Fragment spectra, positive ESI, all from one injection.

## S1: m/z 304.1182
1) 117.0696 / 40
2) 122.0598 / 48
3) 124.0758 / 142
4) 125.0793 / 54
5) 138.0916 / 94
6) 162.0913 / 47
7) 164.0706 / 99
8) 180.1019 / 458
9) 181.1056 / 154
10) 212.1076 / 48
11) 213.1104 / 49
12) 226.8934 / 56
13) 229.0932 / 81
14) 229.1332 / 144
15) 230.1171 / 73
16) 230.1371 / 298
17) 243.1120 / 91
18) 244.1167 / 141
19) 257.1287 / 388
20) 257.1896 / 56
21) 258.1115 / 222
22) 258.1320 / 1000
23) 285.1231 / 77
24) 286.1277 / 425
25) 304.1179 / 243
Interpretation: Precursor loses CH2O2 to 258.1115. Ion formula probably C16H18NO5+. This ion alone may not settle the call. Much of the strong signal is not assigned to this ion. Observed at 2.0 min.

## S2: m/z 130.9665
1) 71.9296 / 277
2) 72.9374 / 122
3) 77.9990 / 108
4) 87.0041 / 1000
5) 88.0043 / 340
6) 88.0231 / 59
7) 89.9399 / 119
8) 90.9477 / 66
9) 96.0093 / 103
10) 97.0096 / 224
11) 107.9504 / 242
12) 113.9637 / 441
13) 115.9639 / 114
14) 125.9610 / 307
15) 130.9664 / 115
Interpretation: Reads as iron adduct ion (FeC2H5NO2+). (p = 0.97). Observed at 2.0 min.

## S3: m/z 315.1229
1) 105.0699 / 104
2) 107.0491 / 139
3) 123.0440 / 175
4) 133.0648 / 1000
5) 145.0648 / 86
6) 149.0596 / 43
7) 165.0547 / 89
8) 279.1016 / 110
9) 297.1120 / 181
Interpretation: Precursor loses H2O to 297.1120, 2 H2O to 279.1016. Main product ions: 297.1120 C18H17O4+, 133.0648 C9H9O+, 123.0440 C7H7O2+. [M+H]+ of C18H18O5; a weak lead is 6-Hydroxyenterolactone, O=C1OCC(Cc2cccc(O)c2)C1Cc1cc(O)ccc1O or something close to it. (p = 0.52). Observed at 2.0 min.
Structure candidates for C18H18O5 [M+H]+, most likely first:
5-Hydroxyenterolactone, O=C1OCC(Cc2cccc(O)c2)C1Cc1cc(O)cc(O)c1 0.26
4'-Hydroxyenterolactone, O=C1OCC(Cc2ccc(O)c(O)c2)C1Cc1cccc(O)c1 0.10
4-Hydroxyenterolactone, O=C1OCC(Cc2cccc(O)c2)C1Cc1ccc(O)c(O)c1 0.08
6'-Hydroxyenterolactone, O=C1OCC(Cc2cc(O)ccc2O)C1Cc1cccc(O)c1 0.04
6-Hydroxyenterolactone, O=C1OCC(Cc2cccc(O)c2)C1Cc1cc(O)ccc1O 0.04
other 0.48

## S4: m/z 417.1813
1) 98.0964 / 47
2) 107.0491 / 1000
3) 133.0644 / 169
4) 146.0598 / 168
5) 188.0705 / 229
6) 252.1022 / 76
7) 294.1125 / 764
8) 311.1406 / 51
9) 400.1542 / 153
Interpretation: Precursor loses NH3 to 400.1542. Assigned ions: 294.1125 C18H16NO3+, 188.0705 C11H10NO2+, 133.0644 C9H9O+, 107.0491 C7H7O+. Ion C25H25N2O4+, likely [M+H]+ of C25H24N2O4; structure open. (p = 0.72). Observed at 2.1 min.

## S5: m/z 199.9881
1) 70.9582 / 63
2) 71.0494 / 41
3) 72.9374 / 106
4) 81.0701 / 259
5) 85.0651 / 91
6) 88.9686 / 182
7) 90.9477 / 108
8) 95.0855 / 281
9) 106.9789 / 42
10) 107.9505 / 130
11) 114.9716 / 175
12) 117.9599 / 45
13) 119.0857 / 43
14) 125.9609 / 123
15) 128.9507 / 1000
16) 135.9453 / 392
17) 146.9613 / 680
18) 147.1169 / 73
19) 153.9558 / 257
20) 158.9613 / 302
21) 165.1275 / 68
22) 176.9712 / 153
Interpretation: Likely inorganic or metal-containing ion. (p = 0.80). Observed at 2.3 min.

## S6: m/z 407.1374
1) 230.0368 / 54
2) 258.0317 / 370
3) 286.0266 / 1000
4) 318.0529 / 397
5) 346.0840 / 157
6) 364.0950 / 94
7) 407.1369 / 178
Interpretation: Assigned ions: 346.0840 C18H17ClNO4+, 318.0529 C16H13ClNO4+, 258.0317 C14H9ClNO2+. Ion formula C20H24ClN2O5+; adduct and structure open. Observed at 2.4 min.

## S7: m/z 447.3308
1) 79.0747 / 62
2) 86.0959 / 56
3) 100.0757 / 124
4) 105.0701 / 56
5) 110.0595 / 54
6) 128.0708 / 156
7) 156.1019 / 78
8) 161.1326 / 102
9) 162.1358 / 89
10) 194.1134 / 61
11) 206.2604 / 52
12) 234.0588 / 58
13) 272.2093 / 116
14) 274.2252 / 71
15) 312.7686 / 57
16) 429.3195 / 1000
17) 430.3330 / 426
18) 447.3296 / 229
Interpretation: Precursor loses H2O to 429.3195. By mass alone: 161.1326 C12H17+, 156.1019 C8H14NO2+, 128.0708 C6H10NO2+, 105.0701 C8H9+, 100.0757 C5H10NO+. Observed at 2.4 min.

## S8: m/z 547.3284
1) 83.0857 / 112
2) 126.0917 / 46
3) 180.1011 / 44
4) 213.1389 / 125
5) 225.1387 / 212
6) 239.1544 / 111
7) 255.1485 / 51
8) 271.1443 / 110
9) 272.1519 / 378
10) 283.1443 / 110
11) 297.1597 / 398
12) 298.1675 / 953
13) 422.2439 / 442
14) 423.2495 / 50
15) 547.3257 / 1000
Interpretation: Ion C32H43N4O4+, likely [M+H]+ of C32H42N4O4; structure open. A better scan would help confirm this. (p = 0.74). Observed at 2.5 min.

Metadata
Organisms in the study include: Homo sapiens, Solanum lycopersicum
Mass spectrometer: Q Exactive
Run details: material: mixture of extracts; extract: 70/30 methanol/water, SPE; group: mixture percent fecal 1_fecal 2_tomato_serum: 0_25_0_75; method: C18-RTshift chromatography, positive mode, Q Exactive
Project: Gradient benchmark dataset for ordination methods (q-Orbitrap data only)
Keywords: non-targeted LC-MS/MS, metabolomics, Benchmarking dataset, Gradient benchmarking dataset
